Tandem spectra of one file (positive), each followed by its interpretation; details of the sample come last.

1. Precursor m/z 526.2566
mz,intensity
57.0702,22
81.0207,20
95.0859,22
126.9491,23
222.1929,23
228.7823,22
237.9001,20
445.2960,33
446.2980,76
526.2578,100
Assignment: By mass alone: 95.0859 C7H11+, 57.0702 C4H9+. It comes off at 57 s. Collision energy 35.

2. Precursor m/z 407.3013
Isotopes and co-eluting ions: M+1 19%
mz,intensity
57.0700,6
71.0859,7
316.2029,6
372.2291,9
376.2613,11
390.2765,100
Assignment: Likely formula C22H35N3O3 ([M+NH4]+, ion C22H39N4O3+). It comes off at 68 s. Collision energy 35.
Peaks:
  57.0700 C4H9+
  71.0859 C5H11+
  376.2613 C21H34N3O3+
  390.2765 C22H36N3O3+

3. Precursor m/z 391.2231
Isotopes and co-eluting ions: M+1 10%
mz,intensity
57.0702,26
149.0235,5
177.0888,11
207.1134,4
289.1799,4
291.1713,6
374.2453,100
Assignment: By mass alone: 149.0235 C8H5O3+, 57.0702 C4H9+. It comes off at 69 s. Collision energy 35.

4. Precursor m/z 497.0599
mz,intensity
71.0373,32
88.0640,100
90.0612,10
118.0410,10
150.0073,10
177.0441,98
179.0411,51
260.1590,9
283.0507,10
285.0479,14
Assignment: Formula candidates: C19H10FN8O8+ (76% of fragment height). The first would be C19H9FN8O8 as [M+H]+. By mass alone: 118.0410 C6H4N3+. It comes off at 128 s. Collision energy 35.

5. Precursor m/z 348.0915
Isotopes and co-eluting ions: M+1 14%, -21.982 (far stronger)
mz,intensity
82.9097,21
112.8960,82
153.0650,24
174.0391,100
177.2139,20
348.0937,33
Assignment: Ion formula probably C12H15N5NaO6+. Another ion of the same compound would help confirm this. It comes off at 169 s. Collision energy 35.
Peaks:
  174.0391 C5H5N5NaO+
  348.0937 C12H15N5NaO6+ (precursor)

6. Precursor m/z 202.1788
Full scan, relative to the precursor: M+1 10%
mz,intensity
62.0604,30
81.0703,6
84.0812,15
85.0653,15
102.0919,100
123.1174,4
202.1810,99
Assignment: By mass alone: 102.0919 C5H12NO+, 85.0653 C5H9O+, 84.0812 C5H10N+, 62.0604 C2H8NO+. It comes off at 208 s. Collision energy 35.

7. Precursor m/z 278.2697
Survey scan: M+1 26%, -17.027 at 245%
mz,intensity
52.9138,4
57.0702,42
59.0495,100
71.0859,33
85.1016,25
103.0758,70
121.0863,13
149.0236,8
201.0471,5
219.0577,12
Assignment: Tentatively 1-[2-(2-methoxyethoxy)ethoxy]decane, CCCCCCCCCCOCCOCCOC or a related isomer (C15H32O3, [M+NH4]+). Class: Organooxygen compounds. It comes off at 209 s. Collision energy 35.
Peaks:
  57.0702 C4H9+
  59.0495 C3H7O+
  71.0859 C5H11+
  85.1016 C6H13+
  103.0758 C5H11O2+
  121.0863 C5H13O3+
Candidates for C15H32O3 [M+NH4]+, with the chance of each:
  1-[2-(2-methoxyethoxy)ethoxy]decane, CCCCCCCCCCOCCOCCOC: 52%
  2-(1-decoxypropan-2-yloxy)ethanol, CCCCCCCCCCOCC(C)OCCO: 4%
  other: 44%

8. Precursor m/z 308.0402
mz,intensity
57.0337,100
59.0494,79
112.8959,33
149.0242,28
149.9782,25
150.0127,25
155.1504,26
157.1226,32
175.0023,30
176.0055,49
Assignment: By mass alone: 59.0494 C3H7O+, 57.0337 C3H5O+. The spectrum may be mixed. It comes off at 209 s. Collision energy 35.

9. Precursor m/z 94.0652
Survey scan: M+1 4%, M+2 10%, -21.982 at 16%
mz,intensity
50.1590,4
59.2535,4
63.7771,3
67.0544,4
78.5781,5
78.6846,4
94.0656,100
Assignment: The ion is C6H8N+. This scan alone may not settle the call. It comes off at 223 s. Collision energy 35.

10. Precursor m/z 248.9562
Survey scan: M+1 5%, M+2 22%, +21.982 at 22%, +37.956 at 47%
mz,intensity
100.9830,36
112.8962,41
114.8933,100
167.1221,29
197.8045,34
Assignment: Likely inorganic or metal-containing ion. It comes off at 280 s. Collision energy 35.

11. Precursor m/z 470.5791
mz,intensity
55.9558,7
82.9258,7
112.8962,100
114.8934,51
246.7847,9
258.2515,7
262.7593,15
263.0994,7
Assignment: Likely inorganic or metal-containing ion. It comes off at 311 s. Collision energy 35.

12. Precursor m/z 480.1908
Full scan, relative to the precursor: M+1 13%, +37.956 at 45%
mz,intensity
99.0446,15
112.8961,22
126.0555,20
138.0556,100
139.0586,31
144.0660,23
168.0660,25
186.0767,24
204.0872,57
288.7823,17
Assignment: [M+H-H2O]+ of C19H32N2O13; probably (NAG)(NAM)-None, CC(=O)NC1C(OC2C(CO)OC(O)C(NC(C)=O)C2OC(C)C(=O)O)OC(CO)C(O)C1O or a near isomer. Class: Organooxygen compounds. The selected precursor is its M+1 isotope peak. It comes off at 318 s. Collision energy 35.

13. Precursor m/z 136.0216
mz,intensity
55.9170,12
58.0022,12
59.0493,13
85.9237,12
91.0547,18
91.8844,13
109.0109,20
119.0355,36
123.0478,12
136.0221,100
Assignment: Ion formula probably C7H6NS+. This spectrum alone may not be enough to confirm it. The spectrum may be mixed. It comes off at 932 s. Collision energy 35.

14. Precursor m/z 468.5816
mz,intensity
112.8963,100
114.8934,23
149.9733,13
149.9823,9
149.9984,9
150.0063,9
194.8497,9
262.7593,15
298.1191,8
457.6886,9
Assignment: Likely inorganic or metal-containing ion. It comes off at 1251 s. Collision energy 35.

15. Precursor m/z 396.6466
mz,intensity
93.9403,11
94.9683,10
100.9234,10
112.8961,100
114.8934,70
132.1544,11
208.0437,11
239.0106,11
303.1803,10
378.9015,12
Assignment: Likely inorganic or metal-containing ion. It comes off at 1256 s. Collision energy 35.

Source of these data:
Species: Vibrio cholerae
MS platform: Thermo Fusion Orbitrap
Strain: N16961 background
Genotype: wild type
Method: hilic pos
Material: bacterial cells
This injection: sample source: Bacterial origin
Dataset: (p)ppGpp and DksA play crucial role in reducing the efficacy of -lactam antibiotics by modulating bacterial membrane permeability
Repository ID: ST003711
